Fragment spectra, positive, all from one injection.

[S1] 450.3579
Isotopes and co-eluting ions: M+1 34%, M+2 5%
{"Mz": [60.081, 88.112, 395.912, 83.499], "relInt": [100, 54, 30, 25], "label": ["C3H10N+", "C5H14N+", "", ""]}
Annotation: Best ion formula, uncertain: C27H48NO4+. This scan alone may not settle the call. RT 22.2 min. CE 30.

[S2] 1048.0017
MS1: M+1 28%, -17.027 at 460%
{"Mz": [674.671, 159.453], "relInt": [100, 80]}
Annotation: Composition C66H131N2O6+; not identified further. This ion alone may not settle the call. RT 22.2 min. CE 30.

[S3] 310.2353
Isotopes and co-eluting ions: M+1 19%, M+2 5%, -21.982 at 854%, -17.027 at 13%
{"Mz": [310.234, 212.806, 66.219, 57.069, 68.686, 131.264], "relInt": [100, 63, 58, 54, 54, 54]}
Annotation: Composition C16H33NNaO3+; not identified further. This ion alone may not settle the call. Much of the strong signal is not assigned to this ion. RT 22.3 min. CE 30.

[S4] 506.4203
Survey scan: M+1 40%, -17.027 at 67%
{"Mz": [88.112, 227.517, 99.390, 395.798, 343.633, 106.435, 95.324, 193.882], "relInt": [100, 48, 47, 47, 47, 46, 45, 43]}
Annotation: Best ion formula, uncertain: C31H56NO4+. This scan alone may not settle the call. Much of the strong signal is not assigned to this ion. RT 22.2 min. CE 30.

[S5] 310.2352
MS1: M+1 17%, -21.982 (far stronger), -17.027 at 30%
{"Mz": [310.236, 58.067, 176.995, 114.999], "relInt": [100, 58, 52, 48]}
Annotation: Composition C16H33NNaO3+; not identified further. This ion alone may not settle the call. Much of the strong signal is not assigned to this ion. RT 22.2 min. CE 30.

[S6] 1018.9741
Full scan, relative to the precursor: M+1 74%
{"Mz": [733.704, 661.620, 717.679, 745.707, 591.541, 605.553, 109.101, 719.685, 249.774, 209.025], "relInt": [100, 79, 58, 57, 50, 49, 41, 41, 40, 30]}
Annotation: C65H128NO6+; most likely C65H124O6 as [M+NH4]+. No structure assigned. RT 22.2 min. CE 30.

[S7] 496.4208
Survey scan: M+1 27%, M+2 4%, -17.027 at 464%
{"Mz": [133.086, 89.059, 283.174, 177.111, 447.291, 368.450, 174.857, 390.112, 211.855], "relInt": [100, 68, 54, 18, 16, 14, 14, 14, 13], "label": ["", "", "C12H27O7+", "", "", "", "", "", ""]}
Annotation: C26H58NO7+; most likely C26H54O7 as [M+NH4]+. No structure assigned. RT 22.2 min. CE 30.
Possible structures for C26H54O7 [M+NH4]+ (probability): 3,6,9,12,15,18-Hexaoxadotriacontan-1-ol, CCCCCCCCCCCCCCOCCOCCOCCOCCOCCOCCO 30%; CCCCCCCCCCCCC(C)OCCOCCOCCOCCOCCOCCO (in silico) 7%; not listed 63%

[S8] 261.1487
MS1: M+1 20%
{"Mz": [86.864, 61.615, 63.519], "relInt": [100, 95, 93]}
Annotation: Composition C16H21O3+; not identified further. This ion alone may not settle the call. Much of the strong signal is not assigned to this ion. RT 22.2 min. CE 30.

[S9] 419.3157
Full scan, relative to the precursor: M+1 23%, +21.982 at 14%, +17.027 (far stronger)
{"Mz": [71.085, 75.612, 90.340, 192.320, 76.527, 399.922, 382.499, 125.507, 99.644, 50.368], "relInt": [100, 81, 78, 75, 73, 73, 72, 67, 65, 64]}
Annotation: Best ion formula, uncertain: C26H43O4+. This scan alone may not settle the call. Much of the strong signal is not assigned to this ion. RT 22.2 min. CE 30.

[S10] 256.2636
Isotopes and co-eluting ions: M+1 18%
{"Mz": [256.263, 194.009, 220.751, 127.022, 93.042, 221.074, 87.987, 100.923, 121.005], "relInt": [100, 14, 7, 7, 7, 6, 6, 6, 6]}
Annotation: Best ion formula, uncertain: C16H34NO+. This scan alone may not settle the call. RT 22.2 min. CE 30.

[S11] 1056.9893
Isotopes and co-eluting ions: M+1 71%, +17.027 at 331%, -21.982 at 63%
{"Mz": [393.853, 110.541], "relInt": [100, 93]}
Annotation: Best ion formula, uncertain: C68H130NO6+. This scan alone may not settle the call. Much of the strong signal is not assigned to this ion. RT 22.2 min. CE 30.

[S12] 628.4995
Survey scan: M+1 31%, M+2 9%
{"Mz": [133.086, 89.060, 177.112, 152.878, 186.055, 154.845, 155.967, 521.743], "relInt": [100, 75, 17, 14, 14, 13, 13, 13], "label": ["C6H13O3+", "C4H9O2+", "C8H17O4+", "", "", "", "", ""]}
Annotation: [M+NH4]+ of C32H66O10; a weak lead is CCCCCCCCCCCCCCOCCOCCOCCOCCOCCOCCOCCOCCOCCO or something close to it. Class: Organooxygen compounds. RT 22.2 min. CE 30.
Possible structures for C32H66O10 [M+NH4]+ (probability): CCCCCCCCCCCCCCOCCOCCOCCOCCOCCOCCOCCOCCOCCO 62%; not listed 38%

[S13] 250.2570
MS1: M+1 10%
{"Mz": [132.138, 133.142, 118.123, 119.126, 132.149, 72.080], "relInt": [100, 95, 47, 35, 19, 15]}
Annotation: No confident match or formula. RT 22.3 min. CE 30.

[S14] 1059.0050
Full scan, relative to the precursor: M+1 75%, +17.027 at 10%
{"Mz": [759.720, 603.536, 631.566, 757.726, 265.253, 441.103, 1043.362, 729.925], "relInt": [100, 45, 17, 13, 12, 12, 12, 11], "label": ["C50H95O4+", "", "C41H75O4+", "C47H97O6+", "C18H33O+", "", "", ""]}
Annotation: C68H132NO6+; most likely C68H128O6 as [M+NH4]+. No structure assigned. Class: Glycerolipids. This scan alone may not settle the call. RT 22.2 min. CE 30.

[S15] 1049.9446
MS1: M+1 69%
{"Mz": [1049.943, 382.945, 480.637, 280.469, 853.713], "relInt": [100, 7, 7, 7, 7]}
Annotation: Composition C67H126NaO6+; not identified further. This ion alone may not settle the call. RT 22.2 min. CE 30.

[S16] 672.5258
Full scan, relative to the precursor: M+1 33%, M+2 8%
{"Mz": [89.059, 133.086, 136.946, 131.041, 300.187], "relInt": [100, 96, 20, 20, 19], "label": ["C4H9O2+", "C6H13O3+", "", "", ""]}
Annotation: C34H74NO11+; most likely C34H70O11 as [M+NH4]+. No structure assigned. RT 22.2 min. CE 30.
Possible structures for C34H70O11 [M+NH4]+ (probability): CCCCCCCCCCCCCCOCCOCCOCCOCCOCCOCCOCCOCCOCCOCCO 18%; CCCCCCCOCCOCCOCCOCCOCCOCCOCCOCCOCCOCCOCCCCCCC 3%; CCCCCCCCOCCOCCOCCOCCOCCOCCOCCOCCOCCOCCOCCCCCC 3%; not listed 76%

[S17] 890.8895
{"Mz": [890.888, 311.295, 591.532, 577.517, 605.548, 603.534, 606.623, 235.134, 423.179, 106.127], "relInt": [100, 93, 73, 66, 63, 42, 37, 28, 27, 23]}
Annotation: Composition C58H116NO4+; not identified further. This scan alone may not settle the call. The spectrum may be mixed. RT 22.2 min. CE 30.

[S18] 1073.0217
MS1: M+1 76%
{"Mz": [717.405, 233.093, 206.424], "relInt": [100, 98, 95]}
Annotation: Best ion formula, uncertain: C69H134NO6+. This scan alone may not settle the call. Much of the strong signal is not assigned to this ion. RT 22.2 min. CE 30.

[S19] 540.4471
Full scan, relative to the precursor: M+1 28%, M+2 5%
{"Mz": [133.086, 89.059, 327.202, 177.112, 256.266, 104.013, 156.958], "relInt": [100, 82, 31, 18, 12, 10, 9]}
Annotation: [M+NH4]+ of C28H58O8; a weak lead is CCCCCCCCCCCCCCOCCOCCOCCOCCOCCOCCOCCO or something close to it. Class: Organooxygen compounds. RT 22.2 min. CE 30.
Possible structures for C28H58O8 [M+NH4]+ (probability): CCCCCCCCCCCCCCOCCOCCOCCOCCOCCOCCOCCO 59%; not listed 41%

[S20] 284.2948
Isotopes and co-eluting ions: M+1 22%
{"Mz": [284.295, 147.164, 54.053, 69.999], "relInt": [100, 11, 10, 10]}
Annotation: Best ion formula, uncertain: C18H38NO+. Possibly formed in the source. RT 22.2 min. CE 30.

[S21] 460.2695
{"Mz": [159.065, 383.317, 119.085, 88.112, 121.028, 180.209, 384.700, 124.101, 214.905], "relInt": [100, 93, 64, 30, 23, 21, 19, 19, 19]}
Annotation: By mass alone: 159.065 C7H11O4+, 119.085 C9H11+, 88.112 C5H14N+. The spectrum may be mixed. RT 22.2 min. CE 30.

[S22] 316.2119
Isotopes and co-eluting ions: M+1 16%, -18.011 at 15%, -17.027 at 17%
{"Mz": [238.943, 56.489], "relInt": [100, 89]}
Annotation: Best ion formula, uncertain: C16H30NO5+. This scan alone may not settle the call. Much of the strong signal is not assigned to this ion. RT 22.2 min. CE 30.

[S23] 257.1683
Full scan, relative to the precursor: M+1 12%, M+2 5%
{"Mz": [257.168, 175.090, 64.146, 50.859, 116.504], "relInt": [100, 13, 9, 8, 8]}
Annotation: Best ion formula, uncertain: C13H25N2OS+. This scan alone may not settle the call. RT 22.2 min. CE 30.

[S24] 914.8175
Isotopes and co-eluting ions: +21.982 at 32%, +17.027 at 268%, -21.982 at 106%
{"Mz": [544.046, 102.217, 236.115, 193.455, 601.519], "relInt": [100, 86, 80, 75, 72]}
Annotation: Best ion formula, uncertain: C58H108NO6+. Much of the strong signal is not assigned to this ion. RT 22.2 min. CE 30.

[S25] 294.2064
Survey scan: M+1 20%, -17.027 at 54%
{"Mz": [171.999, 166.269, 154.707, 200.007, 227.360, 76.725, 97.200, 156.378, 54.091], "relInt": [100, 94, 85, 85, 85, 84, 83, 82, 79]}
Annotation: Best ion formula, uncertain: C17H28NO3+. This scan alone may not settle the call. Much of the strong signal is not assigned to this ion. RT 22.2 min. CE 30.

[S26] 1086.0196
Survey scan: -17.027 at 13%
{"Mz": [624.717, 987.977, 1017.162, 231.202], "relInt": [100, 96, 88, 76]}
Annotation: Best ion formula, uncertain: C69H133N2O6+. This ion alone may not settle the call. RT 22.2 min. CE 30.

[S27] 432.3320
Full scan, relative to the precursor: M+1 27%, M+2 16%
{"Mz": [159.065, 119.086, 88.112, 62.560, 66.267, 58.098, 61.760, 173.246], "relInt": [100, 74, 70, 55, 42, 42, 42, 42], "label": ["C7H11O4+", "C9H11+", "C5H14N+", "", "", "", "", ""]}
Annotation: Best ion formula, uncertain: C23H46NO6+. RT 22.2 min. CE 30.

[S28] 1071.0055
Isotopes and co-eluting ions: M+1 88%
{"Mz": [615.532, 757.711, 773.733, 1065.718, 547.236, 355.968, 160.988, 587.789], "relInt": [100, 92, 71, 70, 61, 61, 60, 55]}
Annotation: Best ion formula, uncertain: C69H132NO6+. RT 22.2 min. CE 30.

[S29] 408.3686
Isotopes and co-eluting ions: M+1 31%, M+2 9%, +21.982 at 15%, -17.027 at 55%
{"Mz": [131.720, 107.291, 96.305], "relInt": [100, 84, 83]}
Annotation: Best ion formula, uncertain: C22H50NO5+. This scan alone may not settle the call. Much of the strong signal is not assigned to this ion. RT 22.2 min. CE 30.

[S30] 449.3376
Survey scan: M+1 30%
{"Mz": [59.060, 83.036, 194.716, 102.605, 52.052, 99.581], "relInt": [100, 20, 19, 18, 17, 17], "label": ["C2H7N2+", "", "", "", "", ""]}
Annotation: Best ion formula, uncertain: C26H45N2O4+. This scan alone may not settle the call. RT 22.2 min. CE 30.

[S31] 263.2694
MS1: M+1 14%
{"Mz": [132.138, 146.154, 138.993, 230.934, 218.071, 139.888], "relInt": [100, 20, 5, 5, 5, 4], "label": ["C7H18NO+", "C8H20NO+", "", "", "", ""]}
Annotation: Best ion formula, uncertain: C14H35N2O2+. This scan alone may not settle the call. RT 22.2 min. CE 30.

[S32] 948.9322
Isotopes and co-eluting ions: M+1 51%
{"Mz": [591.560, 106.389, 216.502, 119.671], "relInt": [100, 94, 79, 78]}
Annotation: Best ion formula, uncertain: C61H122NO5+. This scan alone may not settle the call. Much of the strong signal is not assigned to this ion. RT 22.2 min. CE 30.

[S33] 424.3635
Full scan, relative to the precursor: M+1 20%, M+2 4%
{"Mz": [89.060, 133.086, 88.112, 239.149, 169.191, 101.981, 290.300, 394.720, 73.004], "relInt": [100, 83, 64, 63, 40, 39, 39, 38, 36], "label": ["", "", "", "C10H23O6+", "", "", "", "", ""]}
Annotation: Best ion formula, uncertain: C22H50NO6+. RT 22.2 min. CE 30.

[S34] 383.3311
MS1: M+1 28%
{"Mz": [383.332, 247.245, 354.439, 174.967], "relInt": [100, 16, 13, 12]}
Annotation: Best ion formula, uncertain: C27H43O+. This scan alone may not settle the call. RT 22.2 min. CE 30.

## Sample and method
MS platform: Thermo Orbitrap ID-X Tribrid
Run type: pooled QC
Method: positive mode lipidomics, C18
Run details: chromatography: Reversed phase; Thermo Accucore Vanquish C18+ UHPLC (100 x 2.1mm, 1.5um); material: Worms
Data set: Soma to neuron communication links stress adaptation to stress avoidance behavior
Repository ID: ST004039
